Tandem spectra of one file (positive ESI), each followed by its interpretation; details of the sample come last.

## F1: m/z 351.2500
**DOMINANT, 20-100%** 95.0853 [C7H11+]	121.1008	107.0853 [C8H11+]	81.0698 [C6H9+]	109.1010 [C8H13+]	259.2046 [C18H27O+ (C3H8O3 lost)]	119.0850 [C9H11+]	147.1167 [C11H15+]	351.2516 [C21H35O4+ (precursor)]	133.1010	135.1166 [C10H15+]	93.0696 [C7H9+]	161.1320 [C12H17+ (C9H18O4 lost)]	175.1475 [C13H19+ (C8H16O4 lost)]	105.0697 [C8H9+]	159.1166 [C12H15+ (C9H20O4 lost)]	241.1946 [C18H25+ (C3H10O4 lost)]	171.1163 [C13H15+ (C8H20O4 lost)]
What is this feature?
Ion formula probably C21H35O4+. Confidence 0.72. RT = 9.8 min

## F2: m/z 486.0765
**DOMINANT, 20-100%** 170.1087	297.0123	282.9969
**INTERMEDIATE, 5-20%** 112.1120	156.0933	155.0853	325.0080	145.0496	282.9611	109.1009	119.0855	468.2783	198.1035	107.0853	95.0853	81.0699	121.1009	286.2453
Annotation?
Precursor loses C8H13NO5 to 282.9969. Small ions: 155.0853 C12H11+, 119.0855 C9H11+, 112.1120 C7H14N+, 109.1009 C8H13+, 107.0853 C8H11+, 95.0853 C7H11+, 81.0699 C6H9+. Formula candidates: C17H22NNaO12P+ (93% of fragment height). RT = 9.6 min

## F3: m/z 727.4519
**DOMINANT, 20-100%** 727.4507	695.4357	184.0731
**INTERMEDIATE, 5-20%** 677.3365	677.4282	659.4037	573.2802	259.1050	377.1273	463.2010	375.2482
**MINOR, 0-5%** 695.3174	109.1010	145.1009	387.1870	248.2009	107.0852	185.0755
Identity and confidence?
Small ions: 109.1010 C8H13+, 107.0852 C8H11+. RT = 9.9 min

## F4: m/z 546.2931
**DOMINANT, 20-100%** 285.2417 [C17H33O3+]	95.0853 [C7H11+]	184.0730 [C9H12O4+•]	81.0699 [C6H9+]
**INTERMEDIATE, 5-20%** 104.1066	211.2049 [C14H27O+]	109.1009 [C8H13+]	303.2526 [C17H35O4+]	511.2632	93.0698 [C7H9+]	123.1167 [C9H15+]	119.0853 [C9H11+]	107.0853 [C8H11+]	105.0697 [C8H9+]	109.0644 [C7H9O+]	83.0854 [C6H11+]	121.1009	123.0803 [C8H11O+]
What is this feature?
A weak lead: SQMG 14:0, C23H44O11S, [M+NH4]+. Confidence 0.52. RT = 9.5 min

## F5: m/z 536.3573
**DOMINANT, 20-100%** 104.1067 [C5H14NO+]	536.3572 [C30H50NO7+ (precursor)]	132.1016 [C6H14NO2+]
**INTERMEDIATE, 5-20%** 178.1073 [C7H16NO4+]
**MINOR, 0-5%** 86.0964 [C5H12N+]
What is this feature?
The ion is C30H50NO7+. A better scan would help confirm this. Confidence 0.97. RT = 9.9 min

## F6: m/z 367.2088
**DOMINANT, 20-100%** 367.2088 [C18H32NaO6+ (precursor)]
**INTERMEDIATE, 5-20%** 95.0853 [C7H11+]	81.0698 [C6H9+]	133.1008	109.1007 [C8H13+]	107.0852 [C8H11+]	121.1011	145.1012	119.0852 [C9H11+]	208.1092	93.0696 [C7H9+]	211.0948	105.0696 [C8H9+]	109.0647 [C7H9O+]	350.2044	159.1166 [C12H15+]	332.1948	163.1113 [C11H15O+]
Which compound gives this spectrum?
C18H32NaO6+; most likely C18H32O6 as [M+Na]+. No structure assigned. Another ion of the same compound would help confirm this. Confidence 0.80. RT = 9.6 min

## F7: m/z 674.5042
**DOMINANT, 20-100%** 117.0907 [C6H13O2+]	175.1325 [C9H19O3+]
**INTERMEDIATE, 5-20%** 115.0751 [C6H11O2+]	233.1742 [C12H25O4+]	447.3457
**MINOR, 0-5%** 99.0802 [C6H11O+]	101.0959 [C6H13O+]	291.2158	184.0729	97.0646	157.1219
What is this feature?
Likely PPG (11), CC(O)COC(C)COC(C)COC(C)COC(C)COC(C)COC(C)COC(C)COC(C)COC(C)COC(C)CO (C33H68O12, [M+NH4]+). Class: Organooxygen compounds. Confidence 0.71. RT = 9.5 min.
Chance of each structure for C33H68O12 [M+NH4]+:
  PPG (11), CC(O)COC(C)COC(C)COC(C)COC(C)COC(C)COC(C)COC(C)COC(C)COC(C)COC(C)CO 0.71
  other 0.29

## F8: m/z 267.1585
**DOMINANT, 20-100%** 165.0908 [C10H13O2+ (C5H10O2 lost)]	249.1847	235.1327 [C14H19O3+ (CH4O lost)]	95.0854 [C7H11+ (C8H12O4 lost)]	109.1010 [C8H13+ (C7H10O4 lost)]	121.1008	133.1008	123.0801 [C8H11O+ (C7H12O3 lost)]	107.0852 [C8H11+ (C7H12O4 lost)]	81.0700 [C6H9+ (C9H14O4 lost)]	147.1164 [C11H15+ (C4H8O4 lost)]	119.0854 [C9H11+ (C6H12O4 lost)]	207.1366 [C13H19O2+ (C2H4O2 lost)]	249.1461	211.0954 [C11H15O4+ (C4H8 lost)]	135.0798 [C9H11O+ (C6H12O3 lost)]	105.0695 [C8H9+ (C7H14O4 lost)]	161.1324 [C12H17+ (C3H6O4 lost)]
What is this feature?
C15H23O4+; most likely C15H22O4 as [M+H]+. No structure assigned. Confidence 0.86. RT = 9.5 min

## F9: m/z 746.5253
**DOMINANT, 20-100%** 131.0700 [C6H11O3+]	117.0907 [C6H13O2+]
**INTERMEDIATE, 5-20%** 270.3146 [C18H40N+]	103.0751 [C5H11O2+]	184.0729 [C9H12O4+•]	175.1324 [C9H19O3+]	189.1112 [C9H17O4+]	104.1068
**MINOR, 0-5%** 115.0752	447.3453	233.1743	86.0963
What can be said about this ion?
C36H76NO14+; most likely C36H72O14 as [M+NH4]+. No structure assigned. Confidence 0.73. RT = 9.8 min.
Chance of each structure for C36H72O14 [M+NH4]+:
  CC(O)COC(C)COC(C)COC(C)COC(C)COC(C)COC(C)COC(C)COC(C)COC(C)COC(C)COC(C)C(=O)O (in silico) 0.10
  CC(O)COC(C)COC(C)COC(C)COC(C)COC(C)COC(C)COC(C)COC(C)COC(C)COC(C)COCCC(=O)O 0.05
  other 0.85

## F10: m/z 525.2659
**DOMINANT, 20-100%** 525.2640 [C25H42NaO10+ (precursor)]	465.2449 [C23H38NaO8+ (C2H4O2 lost)]	405.2237 [C21H34NaO6+ (C4H8O4 lost)]	345.2029 [C19H30NaO4+ (C6H12O6 lost)]
**INTERMEDIATE, 5-20%** 295.1137 [C13H20NaO6+]	139.1114 [C9H15O+]	153.0906 [C9H13O2+]	93.0697 [C7H9+]	263.1995 [C17H27O2+]	285.1812 [C17H26NaO2+]	151.1113 [C10H15O+]	235.0934 [C11H16NaO4+]	107.0852 [C8H11+]	99.0801 [C6H11O+]
**MINOR, 0-5%** 81.0698 [C6H9+]	205.1578 [C14H21O+]	131.0851 [C10H11+]	95.0854 [C7H11+]
What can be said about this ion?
Ion formula probably C25H42NaO10+. Confidence 0.58. RT = 9.7 min

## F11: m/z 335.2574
**DOMINANT, 20-100%** 277.1789 [C17H25O3+ (C4H10 lost)]	259.1686	317.2102	159.1165 [C12H15+ (C9H20O3 lost)]	95.0853 [C7H11+]	231.1736 [C16H23O+ (C5H12O2 lost)]	109.1010 [C8H13+]	119.0853 [C9H11+]	173.1321 [C13H17+ (C8H18O3 lost)]	133.1008	107.0852 [C8H11+]	121.1009	299.1993	235.1684 [C15H23O2+ (C6H12O lost)]	257.1892 [C18H25O+ (C3H10O2 lost)]	81.0698 [C6H9+]	93.0696 [C7H9+]	213.1632
Best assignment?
Ion formula probably C21H35O3+. Confidence 0.76. RT = 9.8 min

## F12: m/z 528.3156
**DOMINANT, 20-100%** 215.1790 [C16H23+]	239.1789 [C18H23+]	145.1009	131.0853 [C10H11+]	257.1892 [C18H25O+]	173.1321 [C13H17+]	159.1165 [C12H15+]	119.0853 [C9H11+]	133.1008	229.1946 [C17H25+]	105.0697 [C8H9+]	121.1009	93.0697 [C7H9+]	95.0853 [C7H11+]	91.0540 [C7H7+]	213.1632 [C16H21+]	147.1165 [C11H15+]	81.0698 [C6H9+]
Which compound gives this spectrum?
Ion formula probably C27H46NO9+. Confidence 0.60. RT = 9.7 min

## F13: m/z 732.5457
**DOMINANT, 20-100%** 117.0907 [C6H13O2+]	175.1324 [C9H19O3+]
**INTERMEDIATE, 5-20%** 115.0751 [C6H11O2+]	233.1740 [C12H25O4+]	99.0802 [C6H11O+]	101.0959 [C6H13O+]
**MINOR, 0-5%** 447.3459	270.3151	291.2151	184.0730	97.0645	157.1218
Best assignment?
Likely PPG (12), CC(O)COC(C)COC(C)COC(C)COC(C)COC(C)COC(C)COC(C)COC(C)COC(C)COC(C)COC(C)CO (C36H74O13, [M+NH4]+). Class: Organooxygen compounds. Confidence 0.89. RT = 9.8 min.
Chance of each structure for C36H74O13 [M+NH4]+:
  PPG (12), CC(O)COC(C)COC(C)COC(C)COC(C)COC(C)COC(C)COC(C)COC(C)COC(C)COC(C)COC(C)CO 0.89
  other 0.11

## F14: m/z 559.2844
**DOMINANT, 20-100%** 139.0151 [C3H8O4P+]	201.0341 [C5H14O4PS+]	95.0851 [C7H11+]	81.0698 [C6H9+]
**INTERMEDIATE, 5-20%** 107.0853 [C8H11+]	119.0855 [C9H11+]	93.0695 [C7H9+]	105.0695 [C8H9+]	359.2563 [C23H35O3+]	91.0540 [C7H7+]	121.1007	159.1168 [C12H15+]	145.1005	109.1008 [C8H13+]	79.0543 [C6H7+]	102.0546	161.0960 [C11H13O+]	133.1008
Annotation?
Ion formula probably C28H48O7PS+. Confidence 0.85. RT = 9.7 min

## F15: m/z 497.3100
**DOMINANT, 20-100%** 109.1009 [C8H13+]
**INTERMEDIATE, 5-20%** 95.0489 [C6H7O+]	107.0852 [C8H11+]	155.0699 [C8H11O3+]	81.0698 [C6H9+]	93.0697 [C7H9+]	193.1581 [C13H21O+]	109.0645 [C7H9O+]	83.0490 [C5H7O+]	123.1164 [C9H15+]	151.1113 [C10H15O+]	145.1009	135.0799 [C9H11O+]	159.1165 [C12H15+]	121.1009	127.0750 [C7H11O2+]	95.0853 [C7H11+]	177.1632 [C13H21+]
Identity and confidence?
C27H45O8+; most likely C27H44O8 as [M+H]+. No structure assigned. Confidence 0.85. RT = 9.6 min
